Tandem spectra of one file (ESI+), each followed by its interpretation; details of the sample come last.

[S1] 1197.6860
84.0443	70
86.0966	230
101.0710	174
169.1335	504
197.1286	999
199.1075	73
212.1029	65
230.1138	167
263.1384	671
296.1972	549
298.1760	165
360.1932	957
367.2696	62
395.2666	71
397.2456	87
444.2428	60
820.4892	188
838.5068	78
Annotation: Fragments with one fitting formula: 169.1335 C9H17N2O+, 101.0710 C4H9N2O+, 86.0966 C5H12N+, 84.0443 C4H6NO+. Often a marker: 86.0966 (leucine or isoleucine immonium); isomers are possible. No formula scored well. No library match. It comes off at 3.2 min.

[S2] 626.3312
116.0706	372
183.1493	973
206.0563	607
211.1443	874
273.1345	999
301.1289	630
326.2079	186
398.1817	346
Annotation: C31H44N7O7+; most likely C31H43N7O7 as [M+H]+. No structure assigned. Confidence 0.82. It comes off at 3.9 min.
Fragment ions: 116.0706 = C5H10NO2+; 183.1493 = C10H19N2O+; 206.0563 = C9H8N3O3+; 211.1443 = C11H19N2O2+; 398.1817 = C20H24N5O4+

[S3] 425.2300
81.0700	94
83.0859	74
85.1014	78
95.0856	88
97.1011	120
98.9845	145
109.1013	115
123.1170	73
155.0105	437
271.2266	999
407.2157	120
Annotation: Ion formula probably C19H38O8P+. Confidence 0.87. It comes off at 4.6 min.
Fragment ions: 81.0700 = C6H9+; 83.0859 = C6H11+; 85.1014 = C6H13+; 95.0856 = C7H11+; 97.1011 = C7H13+; 98.9845 = H4O4P+; 109.1013 = C8H13+; 123.1170 = C9H15+; 155.0105 = C3H8O5P+; 271.2266 = C16H31O3+

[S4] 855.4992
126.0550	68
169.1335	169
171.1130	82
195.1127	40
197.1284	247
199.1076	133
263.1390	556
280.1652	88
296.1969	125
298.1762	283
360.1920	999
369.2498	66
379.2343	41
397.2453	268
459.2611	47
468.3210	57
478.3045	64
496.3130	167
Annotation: Tentatively CC(C)C(NC(=O)C(NC(=O)C1CCCN1C(=O)C(N)C(C)O)C(C)C)C(=O)NC(C(=O)N1CCCC1C(=O)N1CCCC1C(=O)NC(Cc1ccccc1)C(=O)O)C(C)C or a related isomer (C43H66N8O10, [M+H]+). Confidence 0.64. It comes off at 3.1 min.
Chance of each structure for C43H66N8O10 [M+H]+: 64% CC(C)C(NC(=O)C(NC(=O)C1CCCN1C(=O)C(N)C(C)O)C(C)C)C(=O)NC(C(=O)N1CCCC1C(=O)N1CCCC1C(=O)NC(Cc1ccccc1)C(=O)O)C(C)C; 36% something else
Fragment ions: 126.0550 = C6H8NO2+; 169.1335 = C9H17N2O+; 171.1130 = C8H15N2O2+; 195.1127 = C10H15N2O2+; 197.1284 = C10H17N2O2+; 199.1076 = C9H15N2O3+; 263.1390 = C14H19N2O3+; 280.1652 = C14H22N3O3+; 296.1969 = C15H26N3O3+; 298.1762 = C14H24N3O4+; 360.1920 = C19H26N3O4+

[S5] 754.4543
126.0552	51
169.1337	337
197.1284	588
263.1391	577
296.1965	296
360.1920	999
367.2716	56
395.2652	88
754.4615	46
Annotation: C39H60N7O8+; most likely C39H59N7O8 as [M+H]+. No structure assigned. Confidence 0.88. It comes off at 3.1 min.
Chance of each structure for C39H59N7O8 [M+H]+: 12% CC(C)C(N)C(=O)N1CCCC1C(=O)NC(C(=O)NC(C(=O)N1CCCC1C(=O)N1CCCC1C(=O)NC(Cc1ccccc1)C(=O)O)C(C)C)C(C)C (in silico); 88% something else
Fragment ions: 126.0552 = C6H8NO2+; 169.1337 = C9H17N2O+; 197.1284 = C10H17N2O2+; 263.1391 = C14H19N2O3+; 296.1965 = C15H26N3O3+; 360.1920 = C19H26N3O4+; 367.2716 = C19H35N4O3+

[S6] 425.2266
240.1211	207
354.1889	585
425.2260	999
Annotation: C19H34N2NaO7+; most likely C19H34N2O7 as [M+Na]+. No structure assigned. Confidence 0.77. It comes off at 4.1 min.
Chance of each structure for C19H34N2O7 [M+Na]+: 35% CC(C)CC(OC(=O)C(NC(=O)C(O)C(C)C)C(C)C)C(=O)NC(C)C(=O)O; 65% something else
Fragment ions: 240.1211 = C10H19NNaO4+; 354.1889 = C16H29NNaO6+ loss of C3H5NO; 425.2260 = C19H34N2NaO7+ precursor

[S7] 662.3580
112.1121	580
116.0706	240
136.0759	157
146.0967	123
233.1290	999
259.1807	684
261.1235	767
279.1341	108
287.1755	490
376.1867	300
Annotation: Ion formula probably C36H48N5O7+. Confidence 0.66. It comes off at 3.6 min.
Fragment ions: 112.1121 = C7H14N+; 116.0706 = C5H10NO2+; 136.0759 = C8H10NO+; 146.0967 = C10H12N+; 233.1290 = C13H17N2O2+; 259.1807 = C16H23N2O+; 261.1235 = C14H17N2O3+; 279.1341 = C14H19N2O4+; 287.1755 = C17H23N2O2+; 376.1867 = C19H26N3O5+

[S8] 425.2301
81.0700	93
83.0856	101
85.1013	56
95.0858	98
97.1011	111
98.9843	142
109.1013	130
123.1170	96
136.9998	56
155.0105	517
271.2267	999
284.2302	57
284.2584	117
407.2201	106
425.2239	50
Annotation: Ion formula probably C19H38O8P+. Confidence 0.87. It comes off at 4.4 min.
Fragment ions: 81.0700 = C6H9+; 83.0856 = C6H11+; 85.1013 = C6H13+; 95.0858 = C7H11+; 97.1011 = C7H13+; 98.9843 = H4O4P+; 109.1013 = C8H13+; 123.1170 = C9H15+; 136.9998 = C3H6O4P+; 155.0105 = C3H8O5P+; 271.2267 = C16H31O3+; 407.2201 = C19H36O7P+ loss of H2O

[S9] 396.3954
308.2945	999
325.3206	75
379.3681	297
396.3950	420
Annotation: C24H50N3O+; most likely C24H49N3O as [M+H]+. No structure assigned. Confidence 1.00. It comes off at 4.7 min.
Fragment ions: 308.2945 = C20H38NO+ loss of C4H12N2; 325.3206 = C20H41N2O+ loss of C4H9N; 379.3681 = C24H47N2O+ loss of NH3; 396.3950 = C24H50N3O+ precursor

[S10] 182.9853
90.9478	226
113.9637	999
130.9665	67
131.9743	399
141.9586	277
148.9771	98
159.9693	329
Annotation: Likely iron adduct ion: FeC5H7N2O2+. Confidence 0.91. It comes off at 4.5 min.

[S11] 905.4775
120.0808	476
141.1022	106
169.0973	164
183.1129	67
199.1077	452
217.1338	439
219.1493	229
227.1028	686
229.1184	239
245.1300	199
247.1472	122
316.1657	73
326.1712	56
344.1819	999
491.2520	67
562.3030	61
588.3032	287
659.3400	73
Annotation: Tentatively CC(NC(=O)C(NC(=O)C(N)Cc1ccccc1)C(C)C)C(=O)N1CCCC1C(=O)NC(Cc1ccccc1)C(=O)N1CCCC1C(=O)NC(CCC(=O)O)C(=O)NC(C(=O)O)C(C)C or a related isomer (C46H64N8O11, [M+H]+). Confidence 0.69. It comes off at 3.1 min.
Chance of each structure for C46H64N8O11 [M+H]+: 69% CC(NC(=O)C(NC(=O)C(N)Cc1ccccc1)C(C)C)C(=O)N1CCCC1C(=O)NC(Cc1ccccc1)C(=O)N1CCCC1C(=O)NC(CCC(=O)O)C(=O)NC(C(=O)O)C(C)C; 31% something else
Fragment ions: 120.0808 = C8H10N+; 141.1022 = C7H13N2O+; 169.0973 = C8H13N2O2+; 183.1129 = C9H15N2O2+; 199.1077 = C9H15N2O3+; 217.1338 = C13H17N2O+; 219.1493 = C13H19N2O+; 227.1028 = C10H15N2O4+; 229.1184 = C10H17N2O4+; 316.1657 = C17H22N3O3+; 326.1712 = C15H24N3O5+; 344.1819 = C15H26N3O6+; 588.3032 = C29H42N5O8+; 659.3400 = C32H47N6O9+

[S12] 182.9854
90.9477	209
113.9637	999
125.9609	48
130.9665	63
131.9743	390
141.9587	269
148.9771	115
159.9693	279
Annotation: Likely inorganic or metal-containing ion. Confidence 0.80. It comes off at 4.2 min.

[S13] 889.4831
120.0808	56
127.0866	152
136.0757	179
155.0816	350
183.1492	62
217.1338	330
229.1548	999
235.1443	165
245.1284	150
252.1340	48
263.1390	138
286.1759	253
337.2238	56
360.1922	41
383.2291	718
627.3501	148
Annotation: Tentatively CCC(C)C(NC(=O)C1CCCN1C(=O)CNC(=O)C1CCCN1C(=O)C(Cc1ccccc1)NC(=O)C1CCCN1C(=O)C(Cc1ccc(O)cc1)NC(=O)C(N)C(C)C)C(=O)O or a related isomer (C46H64N8O10, [M+H]+). Confidence 0.51. It comes off at 3.1 min.
Chance of each structure for C46H64N8O10 [M+H]+: 37% CCC(C)C(NC(=O)C1CCCN1C(=O)CNC(=O)C1CCCN1C(=O)C(Cc1ccccc1)NC(=O)C1CCCN1C(=O)C(Cc1ccc(O)cc1)NC(=O)C(N)C(C)C)C(=O)O; 3% CCC(C)C(NC(=O)C1CCCN1C(=O)CNC(=O)C1CCCN1C(=O)C(Cc1ccccc1)NC(=O)C1CCCN1C(=O)C(NC(=O)C(N)Cc1ccc(O)cc1)C(C)C)C(=O)O (in silico); 60% something else
Fragment ions: 120.0808 = C8H10N+; 127.0866 = C6H11N2O+; 136.0757 = C8H10NO+; 155.0816 = C7H11N2O2+; 183.1492 = C10H19N2O+; 217.1338 = C13H17N2O+; 229.1548 = C11H21N2O3+; 235.1443 = C13H19N2O2+; 245.1284 = C14H17N2O2+; 252.1340 = C12H18N3O3+; 263.1390 = C14H19N2O3+; 286.1759 = C13H24N3O4+; 337.2238 = C17H29N4O3+; 627.3501 = C32H47N6O7+

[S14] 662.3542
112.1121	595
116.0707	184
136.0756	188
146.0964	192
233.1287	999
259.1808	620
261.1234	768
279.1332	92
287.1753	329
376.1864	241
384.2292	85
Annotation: Ion formula probably C36H48N5O7+. Confidence 0.66. It comes off at 3.4 min.
Fragment ions: 112.1121 = C7H14N+; 116.0707 = C5H10NO2+; 136.0756 = C8H10NO+; 146.0964 = C10H12N+; 233.1287 = C13H17N2O2+; 259.1808 = C16H23N2O+; 261.1234 = C14H17N2O3+; 287.1753 = C17H23N2O2+; 376.1864 = C19H26N3O5+; 384.2292 = C22H30N3O3+

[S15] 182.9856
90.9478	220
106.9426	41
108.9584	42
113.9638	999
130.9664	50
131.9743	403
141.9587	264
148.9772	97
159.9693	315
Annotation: Likely inorganic or metal-containing ion. Confidence 0.80. It comes off at 4.3 min.

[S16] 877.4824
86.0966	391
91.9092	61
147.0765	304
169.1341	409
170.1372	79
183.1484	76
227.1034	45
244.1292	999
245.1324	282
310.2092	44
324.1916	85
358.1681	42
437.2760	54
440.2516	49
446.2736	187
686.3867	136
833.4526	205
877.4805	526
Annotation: C43H66N8NaO10+; most likely C43H66N8O10 as [M+Na]+. No structure assigned. This scan alone may not settle the call. Confidence 0.82. It comes off at 3.1 min.
Chance of each structure for C43H66N8O10 [M+Na]+: 39% CC(C)C(NC(=O)C(NC(=O)C1CCCN1C(=O)C(N)C(C)O)C(C)C)C(=O)NC(C(=O)N1CCCC1C(=O)N1CCCC1C(=O)NC(Cc1ccccc1)C(=O)O)C(C)C; 61% something else
Fragment ions: 86.0966 = C5H12N+; 147.0765 = C5H11N2O3+; 169.1341 = C9H17N2O+; 310.2092 = C11H28N5O5+; 358.1681 = C9H24N7O8+; 833.4526 = C41H62N8NaO9+ loss of C2H4O; 877.4805 = C43H66N8NaO10+ precursor

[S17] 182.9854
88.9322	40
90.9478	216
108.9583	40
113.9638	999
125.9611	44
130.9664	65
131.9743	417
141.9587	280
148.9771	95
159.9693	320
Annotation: Likely inorganic or metal-containing ion. Confidence 0.80. It comes off at 4.7 min.

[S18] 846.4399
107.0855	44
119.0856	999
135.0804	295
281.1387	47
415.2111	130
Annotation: Fragments with one fitting formula: 135.0804 C9H11O+, 119.0856 C9H11+. No formula scored well. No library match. It comes off at 4.8 min.

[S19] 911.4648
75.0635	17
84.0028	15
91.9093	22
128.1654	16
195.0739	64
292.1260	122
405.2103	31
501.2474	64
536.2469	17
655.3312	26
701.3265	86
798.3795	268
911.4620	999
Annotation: Tentatively CCC(C)C(NC(=O)C1CCCN1C(=O)CNC(=O)C1CCCN1C(=O)C(Cc1ccccc1)NC(=O)C1CCCN1C(=O)C(Cc1ccc(O)cc1)NC(=O)C(N)C(C)C)C(=O)O or a related isomer (C46H64N8O10, [M+Na]+). Class: Carboxylic acids and derivatives. Confidence 0.56. It comes off at 3.2 min.
Chance of each structure for C46H64N8O10 [M+Na]+: 56% CCC(C)C(NC(=O)C1CCCN1C(=O)CNC(=O)C1CCCN1C(=O)C(Cc1ccccc1)NC(=O)C1CCCN1C(=O)C(Cc1ccc(O)cc1)NC(=O)C(N)C(C)C)C(=O)O; 44% something else
Fragment ions: 798.3795 = C40H53N7NaO9+; 911.4620 = C46H64N8NaO10+ precursor

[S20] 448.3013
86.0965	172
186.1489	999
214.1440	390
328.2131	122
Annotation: Ion formula probably C21H42N3O7+. This scan alone may not settle the call. Confidence 0.78. It comes off at 4.4 min.
Fragment ions: 86.0965 = C5H12N+; 186.1489 = C10H20NO2+; 214.1440 = C11H20NO3+; 328.2131 = C17H30NO5+

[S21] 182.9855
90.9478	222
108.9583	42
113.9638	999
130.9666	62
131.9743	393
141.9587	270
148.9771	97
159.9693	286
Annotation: Likely inorganic or metal-containing ion. Confidence 0.80. It comes off at 4.6 min.

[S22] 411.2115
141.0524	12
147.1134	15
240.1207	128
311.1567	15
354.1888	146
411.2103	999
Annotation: Ion formula probably C18H32N2NaO7+. This scan alone may not settle the call. Confidence 0.73. It comes off at 3.8 min.
Fragment ions: 141.0524 = C5H10NaO3+; 147.1134 = C6H15N2O2+; 240.1207 = C10H19NNaO4+; 354.1888 = C16H29NNaO6+ loss of C2H3NO; 411.2103 = C18H32N2NaO7+ precursor

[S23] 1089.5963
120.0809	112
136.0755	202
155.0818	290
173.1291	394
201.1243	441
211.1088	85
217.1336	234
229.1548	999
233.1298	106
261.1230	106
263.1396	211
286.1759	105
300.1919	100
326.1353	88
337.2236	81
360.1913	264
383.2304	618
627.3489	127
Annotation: Tentatively CCC(C)C(NC(=O)C1CCCN1C(=O)CNC(=O)C1CCCN1C(=O)C(Cc1ccccc1)NC(=O)C1CCCN1C(=O)C(Cc1ccc(O)cc1)NC(=O)C(NC(=O)C(CC(C)C)NC(=O)C(N)CO)C(C)C)C(=O)O or a related isomer (C55H80N10O13, [M+H]+). Confidence 0.51. It comes off at 3.4 min.
Fragment ions: 120.0809 = C8H10N+; 136.0755 = C8H10NO+; 155.0818 = C7H11N2O2+; 173.1291 = C8H17N2O2+; 201.1243 = C9H17N2O3+; 211.1088 = C10H15N2O3+; 217.1336 = C13H17N2O+; 229.1548 = C11H21N2O3+; 261.1230 = C14H17N2O3+; 263.1396 = C14H19N2O3+; 286.1759 = C13H24N3O4+; 300.1919 = C14H26N3O4+; 360.1913 = C19H26N3O4+

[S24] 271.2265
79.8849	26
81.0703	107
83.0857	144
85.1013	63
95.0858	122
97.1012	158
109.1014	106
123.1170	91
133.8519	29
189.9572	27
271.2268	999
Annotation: Tentatively the lipid MG 13:0 (C16H32O4, [M+H-H2O]+). Confidence 0.55. It comes off at 4.6 min.
Fragment ions: 81.0703 = C6H9+; 83.0857 = C6H11+; 85.1013 = C6H13+; 95.0858 = C7H11+; 97.1012 = C7H13+; 109.1014 = C8H13+; 123.1170 = C9H15+; 271.2268 = C16H31O3+ precursor

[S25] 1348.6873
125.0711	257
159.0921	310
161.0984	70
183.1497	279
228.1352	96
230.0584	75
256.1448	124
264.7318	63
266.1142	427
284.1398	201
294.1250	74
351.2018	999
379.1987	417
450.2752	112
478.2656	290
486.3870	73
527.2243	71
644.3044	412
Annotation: Ion formula probably C63H94N15O18+. Confidence 0.61. It comes off at 3.4 min.
Fragment ions: 125.0711 = C6H9N2O+; 159.0921 = C10H11N2+; 183.1497 = C10H19N2O+; 228.1352 = C10H18N3O3+; 256.1448 = C15H18N3O+; 284.1398 = C16H18N3O2+; 450.2752 = C27H36N3O3+; 486.3870 = C22H48N9O3+

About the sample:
Source: Bacillus cereus
Instrument: Q Exactive
Preparation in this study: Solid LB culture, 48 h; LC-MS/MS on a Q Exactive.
Run details: genotype: tasA mutant; medium: LB agar; strain: AH187; time: 48 h
Title: Baccereus
MassIVE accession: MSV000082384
